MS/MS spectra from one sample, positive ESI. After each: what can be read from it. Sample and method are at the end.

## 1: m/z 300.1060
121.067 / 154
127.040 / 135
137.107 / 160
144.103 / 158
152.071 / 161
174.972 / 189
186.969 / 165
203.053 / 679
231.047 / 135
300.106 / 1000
By mass alone: 144.103 C7H14NO2+, 127.040 C6H7O3+. Observed at 0.4 min.

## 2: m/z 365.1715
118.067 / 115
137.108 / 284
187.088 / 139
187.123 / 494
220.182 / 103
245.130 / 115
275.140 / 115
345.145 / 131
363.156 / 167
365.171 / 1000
Formula candidates: C18H25N2O6+, score 0.71. Top candidate: [M+H]+ of C18H24N2O6. Assuming C18H25N2O6+: fragments: 275.140 C15H19N2O3+, 245.130 C14H17N2O2+, 187.123 C12H15N2+, 187.088 C11H11N2O+, 137.108 C8H13N2+, 118.067 C8H8N+. Observed at 0.6 min.

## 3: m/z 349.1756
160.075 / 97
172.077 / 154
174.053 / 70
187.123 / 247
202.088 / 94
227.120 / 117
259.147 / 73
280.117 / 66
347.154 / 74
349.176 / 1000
Mass differences fit C6H10O5 to 187.123. Observed at 0.7 min.

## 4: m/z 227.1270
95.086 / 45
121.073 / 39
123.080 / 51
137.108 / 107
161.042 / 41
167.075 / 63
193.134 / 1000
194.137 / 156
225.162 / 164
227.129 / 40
Best ion formula, uncertain: C12H19O4+. The call may need more than this one scan. Much of the strong signal is not assigned to this ion. Observed at 0.8 min.

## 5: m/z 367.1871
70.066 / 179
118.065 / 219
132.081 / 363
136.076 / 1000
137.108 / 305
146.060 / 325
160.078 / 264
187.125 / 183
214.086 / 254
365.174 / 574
Best ion formula, uncertain: C18H27N2O6+. A better scan would help confirm this. Observed at 0.8 min.
Annotated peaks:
  214.086: C10H14O5+•
  187.125: C12H15N2+ (loss of C6H12O6)
  146.060: C9H8NO+
  137.108: C8H13N2+
  136.076: C8H10NO+
  118.065: C8H8N+
  70.066: C4H8N+

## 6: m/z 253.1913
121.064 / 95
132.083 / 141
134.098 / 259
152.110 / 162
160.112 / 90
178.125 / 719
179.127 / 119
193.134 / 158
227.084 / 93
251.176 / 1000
Best ion formula, uncertain: C14H25N2O2+. Observed at 0.9 min.

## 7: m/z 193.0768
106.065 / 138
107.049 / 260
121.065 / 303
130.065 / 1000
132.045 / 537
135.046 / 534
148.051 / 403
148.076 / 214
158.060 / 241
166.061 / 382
Unknown. Observed at 0.9 min.

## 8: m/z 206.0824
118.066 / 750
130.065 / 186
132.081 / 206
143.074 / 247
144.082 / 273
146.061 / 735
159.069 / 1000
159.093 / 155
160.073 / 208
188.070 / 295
Likely Indolelactic acid, O=C(O)C(O)Cc1c[nH]c2ccccc12 (C11H11NO3, [M+H]+). Observed at 0.9 min.
Annotated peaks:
  159.069: C10H9NO+•
  146.061: C9H8NO+ (loss of C2H4O2)
  144.082: C10H10N+ (loss of CH2O3)
  143.074: C10H9N+•
  132.081: C9H10N+ (piece *Cc1c[nH]c2ccccc12)
  130.065: C9H8N+ indolylmethyl (quinolinium)
  118.066: C8H8N+ (piece *c1c[nH]c2ccccc12)
Chance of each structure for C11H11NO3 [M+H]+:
  Indolelactic acid, O=C(O)C(O)Cc1c[nH]c2ccccc12 0.83
  other 0.17

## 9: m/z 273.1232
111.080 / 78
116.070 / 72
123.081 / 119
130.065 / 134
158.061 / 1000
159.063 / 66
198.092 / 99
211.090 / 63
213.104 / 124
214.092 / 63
C15H17N2O3+; most likely C15H16N2O3 as [M+H]+. No structure assigned. Observed at 1.0 min.
Annotated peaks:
  213.104: C13H13N2O+ (loss of C2H4O2)
  198.092: C13H12NO+ (loss of C2H5NO2)
  158.061: C10H8NO+ (loss of C5H9NO2)
  130.065: C9H8N+ (loss of C6H9NO3)
  123.081: C8H11O+ (loss of C7H6N2O2)
  111.080: C7H11O+ (loss of C8H6N2O2)

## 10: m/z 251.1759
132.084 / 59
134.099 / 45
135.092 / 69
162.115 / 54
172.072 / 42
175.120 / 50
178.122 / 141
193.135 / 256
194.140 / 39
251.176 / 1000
By mass alone: 135.092 C8H11N2+. Observed at 1.0 min.

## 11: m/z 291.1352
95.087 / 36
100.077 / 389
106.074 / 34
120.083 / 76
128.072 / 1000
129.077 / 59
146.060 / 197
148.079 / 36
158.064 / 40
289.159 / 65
Best ion formula, uncertain: C15H19N2O4+. Observed at 1.2 min.
Annotated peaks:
  146.060: C9H8NO+ (loss of C6H11NO3)
  128.072: C6H10NO2+ (loss of C9H9NO2)
  100.077: C5H10NO+ (loss of C10H9NO3)

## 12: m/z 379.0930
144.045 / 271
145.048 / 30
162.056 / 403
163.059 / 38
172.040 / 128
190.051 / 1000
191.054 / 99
[2M+H]+ of C10H7NO3; best candidate, uncertain: Kynurenic acid, O=C(O)c1cc(=O)c2ccccc2[nH]1. Another ion of the same compound would help confirm this. Observed at 1.5 min.
Annotated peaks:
  190.051: C10H8NO3+ (loss of C10H7NO3)
  172.040: C10H6NO2+
  162.056: C9H8NO2+
  144.045: C9H6NO+

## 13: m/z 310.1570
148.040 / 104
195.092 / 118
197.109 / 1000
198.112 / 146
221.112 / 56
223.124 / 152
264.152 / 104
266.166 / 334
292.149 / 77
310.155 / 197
Mass differences fit CO2 to 266.166, CH2O2 to 264.152. Formula candidates: C18H20N3O2+, score 0.87. Top candidate: [M+H]+ of C18H19N3O2. Assuming C18H20N3O2+: fragment formulas: 266.166 C17H20N3+, 264.152 C17H18N3+, 223.124 C15H15N2+, 197.109 C13H13N2+, 195.092 C13H11N2+, 148.040 C8H6NO2+. Observed at 1.6 min.

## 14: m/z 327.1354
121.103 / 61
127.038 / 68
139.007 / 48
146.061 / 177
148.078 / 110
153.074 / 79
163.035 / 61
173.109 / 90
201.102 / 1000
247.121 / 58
Best ion formula, uncertain: C18H19N2O4+. Observed at 1.7 min.
Annotated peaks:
  201.102: C12H13N2O+ (loss of C6H6O3)
  173.109: C11H13N2+ (loss of C7H6O4)
  148.078: C9H10NO+ (loss of C9H9NO3)
  146.061: C9H8NO+ (loss of C9H11NO3)
  121.103: C9H13+

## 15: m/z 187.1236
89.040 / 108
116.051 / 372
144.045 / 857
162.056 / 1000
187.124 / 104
Best ion formula, uncertain: C12H15N2+. Much of the strong signal is not assigned to this ion. Observed at 1.7 min.

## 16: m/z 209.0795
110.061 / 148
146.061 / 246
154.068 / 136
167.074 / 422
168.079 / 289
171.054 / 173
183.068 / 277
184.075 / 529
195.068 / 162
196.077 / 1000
Unassigned. Observed at 1.9 min.

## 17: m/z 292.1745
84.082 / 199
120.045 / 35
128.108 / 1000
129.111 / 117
Formula candidates: C17H26NOS+, score 0.54. Top candidate: [M+H]+ of C17H25NOS. Assuming C17H26NOS+: fragment formulas: 128.108 C7H14NO+, 84.082 C5H10N+. Observed at 1.9 min.

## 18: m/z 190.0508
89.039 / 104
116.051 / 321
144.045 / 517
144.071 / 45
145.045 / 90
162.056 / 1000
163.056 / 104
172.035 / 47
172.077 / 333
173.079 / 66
Likely Kynurenic acid, O=C(O)c1cc(=O)c2ccccc2[nH]1 (C10H7NO3, [M+H]+). Observed at 2.2 min.
Annotated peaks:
  162.056: C9H8NO2+ (loss of CO)
  144.045: C9H6NO+ (loss of CH2O2)
  116.051: C8H6N+ (loss of C2H2O3)
  89.039: C7H5+ (loss of C3H3NO3)
Chance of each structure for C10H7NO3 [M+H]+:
  Kynurenic acid, O=C(O)c1cc(=O)c2ccccc2[nH]1 0.77
  8-hydroxy-2-quinolinecarboxylic acid, O=C(O)c1ccc2cccc(O)c2n1 0.05
  other 0.18

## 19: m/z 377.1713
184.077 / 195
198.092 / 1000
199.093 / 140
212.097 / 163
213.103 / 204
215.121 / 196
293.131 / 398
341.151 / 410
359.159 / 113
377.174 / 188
Best ion formula, uncertain: C19H25N2O6+. Observed at 2.4 min.
Annotated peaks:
  377.174: C19H25N2O6+ precursor
  341.151: C19H21N2O4+ (loss of 2 H2O)
  293.131: C18H17N2O2+ (loss of CH8O4)
  215.121: C13H15N2O+ (loss of C6H10O5)
  213.103: C13H13N2O+ (loss of C6H12O5)
  212.097: C13H12N2O+•
  198.092: C13H12NO+ (loss of C6H13NO5)
  184.077: C12H10NO+ (loss of C7H15NO5)

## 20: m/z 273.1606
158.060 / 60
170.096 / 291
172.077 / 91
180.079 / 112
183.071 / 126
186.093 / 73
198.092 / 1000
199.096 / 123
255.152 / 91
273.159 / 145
Best ion formula, uncertain: C16H21N2O2+. The call may need more than this one scan. Observed at 2.4 min.
Annotated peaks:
  273.159: C16H21N2O2+ precursor
  255.152: C16H19N2O+ (loss of H2O)
  198.092: C13H12NO+ (loss of C3H9NO)
  186.093: C12H12NO+ (loss of C4H9NO)
  172.077: C11H10NO+ (loss of C5H11NO)

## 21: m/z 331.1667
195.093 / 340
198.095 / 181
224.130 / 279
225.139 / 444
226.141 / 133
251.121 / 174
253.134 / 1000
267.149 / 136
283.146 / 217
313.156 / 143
C18H23N2O4+; most likely C18H22N2O4 as [M+H]+. No structure assigned. Observed at 2.8 min.
Annotated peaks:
  313.156: C18H21N2O3+ (loss of H2O)
  283.146: C17H19N2O2+ (loss of CH4O2)
  267.149: C17H19N2O+ (loss of CH2O2 + H2O)
  253.134: C16H17N2O+ (loss of C2H6O3)
  251.121: C16H15N2O+ (loss of C2H8O3)
  225.139: C15H17N2+ (loss of C3H6O4)
  224.130: C12H18NO3+ (loss of C6H5NO)
  195.093: C13H11N2+ (loss of C5H12O4)

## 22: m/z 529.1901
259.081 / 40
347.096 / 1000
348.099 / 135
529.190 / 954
C22H34NaO13+; most likely C22H34O13 as [M+Na]+. No structure assigned. Another ion of the same compound would help confirm this. Observed at 2.8 min.
Annotated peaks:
  529.190: C22H34NaO13+ precursor
  347.096: C12H20NaO10+ (loss of C10H14O3)

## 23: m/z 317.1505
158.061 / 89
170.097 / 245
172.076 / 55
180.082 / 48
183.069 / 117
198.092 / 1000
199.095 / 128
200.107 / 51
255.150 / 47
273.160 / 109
Best ion formula, uncertain: C17H21N2O4+. Observed at 2.8 min.
Annotated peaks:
  273.160: C16H21N2O2+ (loss of CO2)
  255.150: C16H19N2O+ (loss of CH2O3)
  200.107: C13H14NO+ (loss of C4H7NO3)
  198.092: C13H12NO+ (loss of C4H9NO3)
  183.069: C12H9NO+•
  180.082: C13H10N+ (loss of C4H11NO4)
  172.076: C11H10NO+ (loss of C6H11NO3)
  170.097: C12H12N+ (loss of C5H9NO4)
  158.061: C10H8NO+ (loss of C7H13NO3)

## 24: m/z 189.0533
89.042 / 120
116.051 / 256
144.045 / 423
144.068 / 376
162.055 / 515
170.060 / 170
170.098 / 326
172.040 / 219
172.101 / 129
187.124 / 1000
By mass alone: 116.051 C8H6N+. Observed at 3.0 min.

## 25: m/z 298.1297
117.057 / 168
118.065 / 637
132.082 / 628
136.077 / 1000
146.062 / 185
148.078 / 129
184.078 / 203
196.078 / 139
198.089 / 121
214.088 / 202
Best ion formula, uncertain: C14H20NO6+. Observed at 3.3 min.
Annotated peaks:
  214.088: C13H12NO2+ (loss of CH8O4)
  198.089: C10H14O4+•
  184.078: C12H10NO+ (loss of C2H10O5)
  136.077: C8H10NO+ (loss of C6H10O5)
  132.082: C9H10N+ (loss of C5H10O6)
  118.065: C8H8N+ (loss of C6H12O6)
  117.057: C8H7N+•

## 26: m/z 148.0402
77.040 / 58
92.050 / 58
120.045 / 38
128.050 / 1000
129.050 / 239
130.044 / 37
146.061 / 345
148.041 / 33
The ion is C8H6NO2+. Much of the strong signal is not assigned to this ion. Observed at 3.3 min.

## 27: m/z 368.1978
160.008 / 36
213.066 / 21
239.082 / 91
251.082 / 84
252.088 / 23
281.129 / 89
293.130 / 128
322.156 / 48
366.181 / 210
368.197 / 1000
Best ion formula, uncertain: C21H26N3O3+. A better scan would help confirm this. Observed at 3.4 min.
Annotated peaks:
  368.197: C21H26N3O3+ precursor
  322.156: C19H20N3O2+ (loss of C2H6O)
  293.130: C18H17N2O2+ (loss of C3H9NO)
  281.129: C17H17N2O2+ (loss of C4H9NO)
  251.082: C15H11N2O2+ (loss of C6H15NO)
  239.082: C14H11N2O2+ (loss of C7H15NO)
  213.066: C12H9N2O2+ (loss of C9H17NO)

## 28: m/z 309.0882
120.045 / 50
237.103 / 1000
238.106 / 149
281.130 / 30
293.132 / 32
Formula candidates: C17H13N2O4+, score 0.51. Top candidate: [M+H]+ of C17H12N2O4. Assuming C17H13N2O4+: fragment formulas: 237.103 C15H13N2O+, 120.045 C7H6NO+. Observed at 3.4 min.

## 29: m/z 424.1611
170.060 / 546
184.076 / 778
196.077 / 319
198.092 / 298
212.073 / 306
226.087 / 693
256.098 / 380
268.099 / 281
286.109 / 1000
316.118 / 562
Unknown. Observed at 3.6 min.

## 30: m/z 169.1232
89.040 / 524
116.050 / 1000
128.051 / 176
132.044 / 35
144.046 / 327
C10H17O2+; most likely C10H16O2 as [M+H]+. No structure assigned. Much of the strong signal is not assigned to this ion. Observed at 3.6 min.

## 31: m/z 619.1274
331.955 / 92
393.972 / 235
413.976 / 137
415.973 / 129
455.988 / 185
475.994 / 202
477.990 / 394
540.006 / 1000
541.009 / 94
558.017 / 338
Likely inorganic or metal-containing ion. Observed at 3.7 min.

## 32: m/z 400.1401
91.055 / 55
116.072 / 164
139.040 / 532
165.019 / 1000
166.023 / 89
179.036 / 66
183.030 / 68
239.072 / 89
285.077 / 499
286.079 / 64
C21H22NO7+; most likely C21H21NO7 as [M+H]+. No structure assigned. Observed at 3.8 min.
Annotated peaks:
  285.077: C16H13O5+ (loss of C5H9NO2)
  239.072: C15H11O3+ (loss of C6H11NO4)
  183.030: C8H7O5+
  179.036: C9H7O4+
  165.019: C8H5O4+
  139.040: C7H7O3+
  116.072: C5H10NO2+
  91.055: C7H7+

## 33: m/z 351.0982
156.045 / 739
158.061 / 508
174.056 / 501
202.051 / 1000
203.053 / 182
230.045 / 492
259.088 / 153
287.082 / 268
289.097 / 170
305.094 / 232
C19H15N2O5+; most likely C19H14N2O5 as [M+H]+. No structure assigned. Observed at 3.9 min.
Annotated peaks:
  305.094: C18H13N2O3+ (loss of CH2O2)
  259.088: C17H11N2O+ (loss of C2H4O4)
  230.045: C12H8NO4+ (loss of C7H7NO)
  202.051: C11H8NO3+ (loss of C8H7NO2)
  174.056: C10H8NO2+ (loss of C9H7NO3)
  158.061: C10H8NO+ (loss of C9H7NO4)
  156.045: C10H6NO+ (loss of C9H9NO4)

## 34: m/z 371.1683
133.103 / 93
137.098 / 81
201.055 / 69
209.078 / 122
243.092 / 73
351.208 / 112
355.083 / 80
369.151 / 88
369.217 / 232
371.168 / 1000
By mass alone: 137.098 C9H13O+, 133.103 C10H13+. Observed at 4.0 min.

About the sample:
Source given for the study: food metagenome
Mass spectrometer: maXis
This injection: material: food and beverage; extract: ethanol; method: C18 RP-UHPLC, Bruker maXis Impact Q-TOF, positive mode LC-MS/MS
Title: Global Foodomics dataset 3500
MassIVE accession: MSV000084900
